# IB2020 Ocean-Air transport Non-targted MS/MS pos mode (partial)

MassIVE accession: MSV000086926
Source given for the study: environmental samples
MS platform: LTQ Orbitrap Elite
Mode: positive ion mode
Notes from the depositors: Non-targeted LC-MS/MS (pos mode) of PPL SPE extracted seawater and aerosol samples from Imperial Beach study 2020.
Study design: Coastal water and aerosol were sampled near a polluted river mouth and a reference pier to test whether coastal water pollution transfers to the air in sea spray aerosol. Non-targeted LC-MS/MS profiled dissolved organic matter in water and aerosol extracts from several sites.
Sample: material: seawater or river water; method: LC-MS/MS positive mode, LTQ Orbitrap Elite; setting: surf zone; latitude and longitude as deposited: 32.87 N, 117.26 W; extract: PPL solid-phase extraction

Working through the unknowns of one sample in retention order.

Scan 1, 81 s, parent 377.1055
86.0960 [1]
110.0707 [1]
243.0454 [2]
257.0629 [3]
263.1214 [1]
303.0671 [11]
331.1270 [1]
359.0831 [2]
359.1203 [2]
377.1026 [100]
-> Small ions: 110.0707 C5H8N3+, 86.0960 C5H12N+.

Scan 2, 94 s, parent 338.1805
103.0383 [10] "C4H7O3+"
144.1020 [6] "C7H14NO2+"
162.0758 [5] "C6H12NO4+"
200.1275 [14] "C10H18NO3+"
218.1377 [100] "C10H20NO4+"
292.0822 [5]
320.0770 [5]
320.1163 [9]
-> C14H28NO8+; most likely C14H27NO8 as [M+H]+. No structure assigned. This scan alone may not settle the call.

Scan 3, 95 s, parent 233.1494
74.0595 [100] "C3H8NO+"
85.0279 [8] "C4H5O2+"
86.0958 [12] "C5H12N+"
132.1013 [64] "C6H14NO2+"
159.0647 [6] "C7H11O4+ loss of C3H10N2"
169.1328 [8] "C9H17N2O+ loss of CH2O2 + H2O"
187.1434 [42] "C9H19N2O2+ loss of CH2O2"
215.1084 [4]
215.1382 [20] "C10H19N2O3+ loss of H2O"
233.1518 [27]
-> C10H21N2O4+; most likely C10H20N2O4 as [M+H]+. No structure assigned. Class: Carboxylic acids and derivatives.
Possible structures for C10H20N2O4 [M+H]+ (probability): Threonylleucine, CC(C)CC(NC(=O)C(N)C(C)O)C(=O)O, p=0.30; Thr-Ile, CCC(C)C(NC(=O)C(N)C(C)O)C(=O)O, p=0.10; none of these, p=0.60

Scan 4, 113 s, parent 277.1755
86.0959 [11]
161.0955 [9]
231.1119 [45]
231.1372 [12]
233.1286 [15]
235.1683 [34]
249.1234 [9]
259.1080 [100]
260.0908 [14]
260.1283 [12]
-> Best ion formula, uncertain: C12H25N2O5+. Another ion of the same compound would help confirm this.

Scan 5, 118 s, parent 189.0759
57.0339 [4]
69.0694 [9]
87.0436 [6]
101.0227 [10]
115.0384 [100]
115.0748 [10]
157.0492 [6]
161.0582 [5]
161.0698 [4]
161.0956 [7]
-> Tentative formulas, best first: C8H13O5+, score 0.79. If right, neutral C8H12O5, [M+H]+. Assuming C8H13O5+: fragment formulas: 157.0492 C7H9O4+, 115.0748 C6H11O2+, 115.0384 C5H7O3+, 101.0227 C4H5O3+, 87.0436 C4H7O2+, 69.0694 C5H9+, 57.0339 C3H5O+.

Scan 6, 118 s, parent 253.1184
60.0439 [9] "C2H6NO+"
120.0801 [25] "C8H10N+"
166.0855 [100] "C9H12NO2+ loss of C3H5NO2"
207.1121 [29] "C11H15N2O2+ loss of CH2O2"
235.0732 [7]
235.1080 [17]
253.1180 [84] "C12H17N2O4+ precursor"
-> [M+H]+ of C12H16N2O4; a weak lead is Ser-phe, NC(CO)C(=O)NC(Cc1ccccc1)C(=O)O or something close to it. Class: Carboxylic acids and derivatives.
Possible structures for C12H16N2O4 [M+H]+ (probability): Ser-phe, NC(CO)C(=O)NC(Cc1ccccc1)C(=O)O, p=0.63; none of these, p=0.37

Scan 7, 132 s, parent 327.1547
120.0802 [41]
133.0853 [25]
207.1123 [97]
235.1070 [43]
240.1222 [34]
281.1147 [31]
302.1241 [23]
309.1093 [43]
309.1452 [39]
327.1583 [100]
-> Small ions: 133.0853 C6H13O3+, 120.0802 C8H10N+.

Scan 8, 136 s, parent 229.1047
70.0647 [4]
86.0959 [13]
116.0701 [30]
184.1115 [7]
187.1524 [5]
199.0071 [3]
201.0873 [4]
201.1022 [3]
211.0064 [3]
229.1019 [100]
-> Small ions: 86.0959 C5H12N+, 70.0647 C4H8N+.
